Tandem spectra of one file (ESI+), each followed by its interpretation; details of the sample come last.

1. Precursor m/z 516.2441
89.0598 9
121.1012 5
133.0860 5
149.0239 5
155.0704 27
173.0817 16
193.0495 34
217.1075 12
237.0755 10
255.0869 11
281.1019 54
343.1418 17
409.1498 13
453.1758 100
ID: C24H38NO11+; most likely C24H34O11 as [M+NH4]+. No structure assigned. Observed at 6.9 min.
Fragment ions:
  453.1758 C22H29O10+ (C2H9NO lost)
  281.1019 C14H17O6+
  255.0869 C12H15O6+
  237.0755 C12H13O5+
  217.1075 C10H17O5+
  193.0495 C10H9O4+
  173.0817 C8H13O4+
  155.0704 C8H11O3+
  149.0239 C8H5O3+
  133.0860 C6H13O3+
  121.1012 C9H13+
  89.0598 C4H9O2+

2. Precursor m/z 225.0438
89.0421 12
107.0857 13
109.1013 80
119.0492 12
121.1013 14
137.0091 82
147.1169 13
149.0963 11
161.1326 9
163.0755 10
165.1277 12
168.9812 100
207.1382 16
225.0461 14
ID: Neutral losses: C4H8 to 168.9812. No formula scored well. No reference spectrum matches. Observed at 6.9 min.

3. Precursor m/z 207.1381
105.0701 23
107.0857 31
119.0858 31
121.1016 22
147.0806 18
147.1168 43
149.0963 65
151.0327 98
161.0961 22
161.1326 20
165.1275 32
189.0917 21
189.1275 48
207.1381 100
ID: Composition C13H19O2+; not identified further. Observed at 6.9 min.
Fragment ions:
  207.1381 precursor
  189.1275 C13H17O+ (H2O lost)
  165.1275 C11H17O+ (C2H2O lost)
  161.1326 C12H17+ (CH2O2 lost)
  161.0961 C11H13O+ (C2H6O lost)
  149.0963 C10H13O+ (C3H6O lost)
  147.1168 C11H15+ (C2H4O2 lost)
  147.0806 C10H11O+ (C3H8O lost)
  121.1016 C9H13+ (C4H6O2 lost)
  119.0858 C9H11+ (C4H8O2 lost)
  107.0857 C8H11+
  105.0701 C8H9+

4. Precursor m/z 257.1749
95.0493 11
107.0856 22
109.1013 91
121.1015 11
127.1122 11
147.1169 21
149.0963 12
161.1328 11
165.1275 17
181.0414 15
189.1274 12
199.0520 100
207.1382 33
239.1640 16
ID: C14H25O4+; most likely C14H24O4 as [M+H]+. No structure assigned. Observed at 6.9 min.
Fragment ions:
  239.1640 C14H23O3+ (H2O lost)
  207.1382 C13H19O2+ (CH6O2 lost)
  189.1274 C13H17O+ (CH8O3 lost)
  165.1275 C11H17O+ (C3H8O3 lost)
  161.1328 C12H17+ (C2H8O4 lost)
  147.1169 C11H15+
  127.1122 C8H15O+
  121.1015 C9H13+
  109.1013 C8H13+
  107.0856 C8H11+
  95.0493 C6H7O+

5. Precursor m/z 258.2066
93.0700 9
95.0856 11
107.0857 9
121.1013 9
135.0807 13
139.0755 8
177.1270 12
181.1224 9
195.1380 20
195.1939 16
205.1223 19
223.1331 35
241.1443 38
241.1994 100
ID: Tentative composition C14H28NO3+. Some main peaks are unassigned, so the spectrum may be mixed. Observed at 7.0 min.

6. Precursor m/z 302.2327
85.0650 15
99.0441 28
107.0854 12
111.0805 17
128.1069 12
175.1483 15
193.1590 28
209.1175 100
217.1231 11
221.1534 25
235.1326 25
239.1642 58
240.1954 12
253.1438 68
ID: Tentative composition C16H32NO4+. This scan alone may not settle the call. Observed at 7.0 min.
Fragment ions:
  240.1954 C14H26NO2+ (C2H6O2 lost)
  239.1642 C14H23O3+ (C2H9NO lost)
  221.1534 C14H21O2+ (C2H11NO2 lost)
  193.1590 C13H21O+
  175.1483 C13H19+
  128.1069 C7H14NO+
  111.0805 C7H11O+
  107.0854 C8H11+
  99.0441 C5H7O2+
  85.0650 C5H9O+

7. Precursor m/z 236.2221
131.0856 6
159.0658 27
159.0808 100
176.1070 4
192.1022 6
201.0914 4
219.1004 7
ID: No formula scored well. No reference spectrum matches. Observed at 7.0 min.

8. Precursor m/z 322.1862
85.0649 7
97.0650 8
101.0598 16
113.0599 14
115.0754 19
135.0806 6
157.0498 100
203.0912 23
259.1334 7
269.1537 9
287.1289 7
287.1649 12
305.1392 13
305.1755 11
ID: C14H28NO7+; most likely C14H24O7 as [M+NH4]+. No structure assigned. Observed at 7.1 min.
Fragment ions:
  203.0912 C9H15O5+
  157.0498 C7H9O4+
  135.0806 C9H11O+
  115.0754 C6H11O2+
  113.0599 C6H9O2+
  101.0598 C5H9O2+
  97.0650 C6H9O+
  85.0649 C5H9O+

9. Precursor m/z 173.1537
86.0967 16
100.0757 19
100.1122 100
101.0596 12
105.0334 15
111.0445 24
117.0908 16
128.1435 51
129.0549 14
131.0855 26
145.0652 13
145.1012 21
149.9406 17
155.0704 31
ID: Neutral losses: C4H8 to 117.0908. By mass alone: 128.1435 C8H18N+, 117.0908 C6H13O2+, 101.0596 C5H9O2+, 100.1122 C6H14N+, 100.0757 C5H10NO+. No formula scored well. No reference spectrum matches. Observed at 7.1 min.

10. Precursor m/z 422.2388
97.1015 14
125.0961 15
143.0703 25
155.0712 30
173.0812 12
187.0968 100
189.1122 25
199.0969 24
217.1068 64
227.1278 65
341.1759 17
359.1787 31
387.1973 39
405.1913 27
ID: C19H36NO9+; most likely C19H32O9 as [M+NH4]+. No structure assigned. This scan alone may not settle the call. Observed at 7.1 min.
Fragment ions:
  227.1278 C12H19O4+
  217.1068 C10H17O5+
  199.0969 C10H15O4+
  189.1122 C9H17O4+
  187.0968 C9H15O4+
  173.0812 C8H13O4+
  155.0712 C8H11O3+
  143.0703 C7H11O3+
  125.0961 C8H13O+
  97.1015 C7H13+

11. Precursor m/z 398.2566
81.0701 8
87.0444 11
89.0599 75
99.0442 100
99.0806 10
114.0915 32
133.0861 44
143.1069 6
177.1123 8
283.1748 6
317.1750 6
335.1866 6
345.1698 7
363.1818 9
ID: By mass alone: 143.1069 C8H15O2+, 133.0861 C6H13O3+, 114.0915 C6H12NO+, 99.0806 C6H11O+, 99.0442 C5H7O2+, 89.0599 C4H9O2+, 87.0444 C4H7O2+, 81.0701 C6H9+. Often a marker: 133.0861 (polyethylene glycol unit), 89.0599 (polyethylene glycol unit); isomers are possible. No formula scored well. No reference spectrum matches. Observed at 7.1 min.

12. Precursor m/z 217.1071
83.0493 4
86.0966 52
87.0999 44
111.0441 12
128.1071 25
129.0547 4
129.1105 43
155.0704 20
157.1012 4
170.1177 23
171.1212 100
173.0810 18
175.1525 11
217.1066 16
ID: By mass alone: 173.0810 C8H13O4+, 155.0704 C8H11O3+, 111.0441 C6H7O2+, 86.0966 C5H12N+. Often a marker: 86.0966 (leucine or isoleucine immonium); isomers are possible. No formula scored well. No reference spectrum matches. Observed at 7.1 min.

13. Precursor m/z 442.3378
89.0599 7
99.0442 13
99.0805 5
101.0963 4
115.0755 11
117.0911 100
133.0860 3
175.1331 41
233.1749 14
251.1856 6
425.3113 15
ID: Likely PPG (7), CC(O)COC(C)COC(C)COC(C)COC(C)COC(C)COC(C)CO (C21H44O8, [M+NH4]+). Class: Organooxygen compounds. Observed at 7.1 min.
Fragment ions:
  425.3113 C21H45O8+ (NH3 lost)
  251.1856 C12H27O5+
  233.1749 C12H25O4+
  175.1331 C9H19O3+
  117.0911 C6H13O2+
  115.0755 C6H11O2+
  99.0805 C6H11O+
  99.0442 C5H7O2+
  89.0599 C4H9O2+
Structure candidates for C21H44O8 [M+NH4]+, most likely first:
  PPG (7), CC(O)COC(C)COC(C)COC(C)COC(C)COC(C)COC(C)CO 75%
  CC(O)COCC(C)OCC(C)OCC(C)OCC(C)OCC(C)OCC(C)O 4%
  not listed 21%

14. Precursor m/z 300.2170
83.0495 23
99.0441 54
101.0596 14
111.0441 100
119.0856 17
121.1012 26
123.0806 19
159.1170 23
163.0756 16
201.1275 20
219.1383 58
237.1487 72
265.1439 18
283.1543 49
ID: C16H30NO4+; most likely C16H26O4 as [M+NH4]+. No structure assigned. Observed at 7.1 min.
Fragment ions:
  237.1487 C14H21O3+ (C2H9NO lost)
  219.1383 C14H19O2+ (C2H11NO2 lost)
  201.1275 C14H17O+ (C2H13NO3 lost)
  163.0756 C10H11O2+
  159.1170 C12H15+
  123.0806 C8H11O+
  121.1012 C9H13+
  119.0856 C9H11+
  111.0441 C6H7O2+
  101.0596 C5H9O2+
  99.0441 C5H7O2+
  83.0495 C5H7O+

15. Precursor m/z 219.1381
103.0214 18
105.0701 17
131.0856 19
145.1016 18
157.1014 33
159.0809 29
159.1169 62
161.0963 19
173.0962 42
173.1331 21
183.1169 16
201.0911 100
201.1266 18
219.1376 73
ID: Composition C14H19O2+; not identified further. Observed at 7.1 min.
Fragment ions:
  219.1376 precursor
  183.1169 C14H15+ (2 H2O lost)
  173.1331 C13H17+ (CH2O2 lost)
  173.0962 C12H13O+ (C2H6O lost)
  161.0963 C11H13O+ (C3H6O lost)
  159.1169 C12H15+ (C2H4O2 lost)
  159.0809 C11H11O+ (C3H8O lost)
  157.1014 C12H13+ (C2H6O2 lost)
  145.1016 C11H13+ (C3H6O2 lost)
  131.0856 C10H11+ (C4H8O2 lost)
  105.0701 C8H9+

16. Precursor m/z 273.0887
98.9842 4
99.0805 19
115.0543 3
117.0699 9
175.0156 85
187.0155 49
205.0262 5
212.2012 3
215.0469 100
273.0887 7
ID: Tentative composition C12H18O5P+. Observed at 7.2 min.
Fragment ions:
  273.0887 precursor
  215.0469 C9H12O4P+ (C3H6O lost)
  205.0262 C7H10O5P+ (C5H8 lost)
  187.0155 C7H8O4P+ (C5H10O lost)
  175.0156 C6H8O4P+ (C6H10O lost)
  117.0699 C9H9+
  99.0805 C6H11O+
  98.9842 H4O4P+

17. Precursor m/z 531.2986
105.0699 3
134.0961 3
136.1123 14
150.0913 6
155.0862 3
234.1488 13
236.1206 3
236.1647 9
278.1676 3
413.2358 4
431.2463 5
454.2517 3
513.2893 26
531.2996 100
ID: Neutral losses: H2O to 513.2893. By mass alone: 155.0862 C12H11+, 150.0913 C9H12NO+, 136.1123 C9H14N+, 134.0961 C9H12N+, 105.0699 C8H9+. Formula candidates: C30H44ClN2O4+ 0.21. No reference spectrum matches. Observed at 7.2 min.

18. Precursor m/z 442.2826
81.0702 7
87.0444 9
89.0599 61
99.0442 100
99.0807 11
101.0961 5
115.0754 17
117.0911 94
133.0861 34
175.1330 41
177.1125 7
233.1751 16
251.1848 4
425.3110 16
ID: By mass alone: 133.0861 C6H13O3+, 117.0911 C6H13O2+, 115.0754 C6H11O2+, 99.0807 C6H11O+, 99.0442 C5H7O2+, 89.0599 C4H9O2+, 87.0444 C4H7O2+, 81.0702 C6H9+. Often a marker: 133.0861 (polyethylene glycol unit), 89.0599 (polyethylene glycol unit); isomers are possible. No formula scored well. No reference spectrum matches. Observed at 7.2 min.

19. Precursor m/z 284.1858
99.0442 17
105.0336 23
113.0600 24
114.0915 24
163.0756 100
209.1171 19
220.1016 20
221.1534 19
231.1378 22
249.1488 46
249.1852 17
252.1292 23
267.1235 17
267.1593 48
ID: Composition C15H26NO4+; not identified further. Observed at 7.3 min.
Fragment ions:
  267.1593 C15H23O4+ (NH3 lost)
  249.1488 C15H21O3+ (H2O + NH3 lost)
  231.1378 C15H19O2+ (2 H2O + NH3 lost)
  221.1534 C14H21O2+ (CH5NO2 lost)
  209.1171 C12H17O3+ (C3H9NO lost)
  113.0600 C6H9O2+
  105.0336 C7H5O+
  99.0442 C5H7O2+

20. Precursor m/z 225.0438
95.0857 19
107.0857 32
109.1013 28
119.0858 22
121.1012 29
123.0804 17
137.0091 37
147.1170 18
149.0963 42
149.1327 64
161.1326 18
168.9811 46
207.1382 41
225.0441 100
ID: Neutral losses: C4H8 to 168.9811. No formula scored well. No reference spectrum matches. Observed at 7.3 min.

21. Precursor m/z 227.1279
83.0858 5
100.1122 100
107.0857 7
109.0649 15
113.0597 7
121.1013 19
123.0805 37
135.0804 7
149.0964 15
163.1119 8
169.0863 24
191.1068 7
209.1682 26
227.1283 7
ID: C12H19O4+; most likely C12H18O4 as [M+H]+. No structure assigned. Observed at 7.4 min.

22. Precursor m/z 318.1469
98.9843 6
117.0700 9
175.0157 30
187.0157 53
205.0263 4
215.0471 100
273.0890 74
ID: Neutral losses: C2H7N to 273.0890. Formula candidates: C14H25NO5P+ 0.60. The first would be C14H24NO5P as [M+H]+. Under C14H25NO5P+: assigned ions: 273.0890 C12H18O5P+, 215.0471 C9H12O4P+, 187.0157 C7H8O4P+, 175.0157 C6H8O4P+, 117.0700 C9H9+, 98.9843 H4O4P+. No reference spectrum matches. Observed at 7.4 min.

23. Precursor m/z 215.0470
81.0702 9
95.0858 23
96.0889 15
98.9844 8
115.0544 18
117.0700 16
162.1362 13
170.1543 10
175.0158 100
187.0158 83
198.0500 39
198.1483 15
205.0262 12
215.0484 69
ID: Tentative composition C9H12O4P+. Observed at 7.4 min.
Fragment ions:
  215.0484 precursor
  187.0158 C7H8O4P+ (C2H4 lost)
  175.0158 C6H8O4P+ (C3H4 lost)
  117.0700 C9H9+ (H3PO4 lost)
  115.0544 C9H7+ (H5O4P lost)
  98.9844 H4O4P+
  95.0858 C7H11+
  81.0702 C6H9+

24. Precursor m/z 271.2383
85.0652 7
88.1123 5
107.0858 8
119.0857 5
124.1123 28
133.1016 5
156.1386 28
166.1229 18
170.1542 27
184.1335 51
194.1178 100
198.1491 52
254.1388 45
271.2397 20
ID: C15H31N2O2+; most likely C15H30N2O2 as [M+H]+. No structure assigned. Observed at 7.4 min.
Fragment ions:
  271.2397 precursor
  198.1491 C11H20NO2+ (C4H11N lost)
  184.1335 C10H18NO2+ (C5H13N lost)
  170.1542 C10H20NO+
  156.1386 C9H18NO+
  133.1016 C10H13+
  124.1123 C8H14N+
  119.0857 C9H11+
  107.0858 C8H11+
  88.1123 C5H14N+
  85.0652 C5H9O+

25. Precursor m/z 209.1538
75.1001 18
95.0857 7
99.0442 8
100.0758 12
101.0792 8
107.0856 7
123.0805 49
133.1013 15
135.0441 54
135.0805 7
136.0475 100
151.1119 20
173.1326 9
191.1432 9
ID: C13H21O2+; most likely C13H20O2 as [M+H]+. No structure assigned. Observed at 7.4 min.

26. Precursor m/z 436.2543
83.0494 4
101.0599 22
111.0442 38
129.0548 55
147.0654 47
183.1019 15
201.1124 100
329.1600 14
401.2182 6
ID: Likely (AA-BD)2 linear, O=C(O)CCCCC(=O)OCCCCOC(=O)CCCCC(=O)OCCCCO (C20H34O9, [M+NH4]+). Class: Hydroxy acids and derivatives. Observed at 7.5 min.
Fragment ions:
  401.2182 C20H33O8+ (H2O + NH3 lost)
  201.1124 C10H17O4+
  183.1019 C10H15O3+
  147.0654 C6H11O4+
  129.0548 C6H9O3+
  111.0442 C6H7O2+
  101.0599 C5H9O2+
Structure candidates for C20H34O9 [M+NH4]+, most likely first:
  (AA-BD)2 linear, O=C(O)CCCCC(=O)OCCCCOC(=O)CCCCC(=O)OCCCCO 82%
  not listed 18%

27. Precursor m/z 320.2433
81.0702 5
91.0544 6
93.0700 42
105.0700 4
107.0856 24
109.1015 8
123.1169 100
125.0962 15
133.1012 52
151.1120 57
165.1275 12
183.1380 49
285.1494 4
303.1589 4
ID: C16H34NO5+; most likely C16H30O5 as [M+NH4]+. No structure assigned. Observed at 7.5 min.
Fragment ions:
  165.1275 C11H17O+
  151.1120 C10H15O+
  133.1012 C10H13+
  125.0962 C8H13O+
  123.1169 C9H15+
  109.1015 C8H13+
  107.0856 C8H11+
  105.0700 C8H9+
  93.0700 C7H9+
  91.0544 C7H7+
  81.0702 C6H9+

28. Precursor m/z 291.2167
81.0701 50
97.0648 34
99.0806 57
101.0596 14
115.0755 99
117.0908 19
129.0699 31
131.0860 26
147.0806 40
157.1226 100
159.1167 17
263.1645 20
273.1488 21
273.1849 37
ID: C15H31O5+; most likely C15H30O5 as [M+H]+. No structure assigned. Observed at 7.5 min.
Fragment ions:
  159.1167 C12H15+
  157.1226 C9H17O2+
  147.0806 C10H11O+
  131.0860 C10H11+
  129.0699 C10H9+
  117.0908 C6H13O2+
  115.0755 C6H11O2+
  101.0596 C5H9O2+
  99.0806 C6H11O+
  97.0648 C6H9O+
  81.0701 C6H9+

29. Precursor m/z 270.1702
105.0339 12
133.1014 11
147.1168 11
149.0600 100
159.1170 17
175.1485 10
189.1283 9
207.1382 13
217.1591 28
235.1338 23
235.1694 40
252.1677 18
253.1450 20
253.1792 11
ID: C14H24NO4+; most likely C14H20O4 as [M+NH4]+. No structure assigned. Some main peaks are unassigned, so the spectrum may be mixed. Observed at 7.6 min.

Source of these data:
Source given for the study: environmental samples
Acquired on: Q Exactive
Setting: coral reef
Material: reef water dissolved organic matter
Project: Moorea2021 Diel PearlJam Recharge
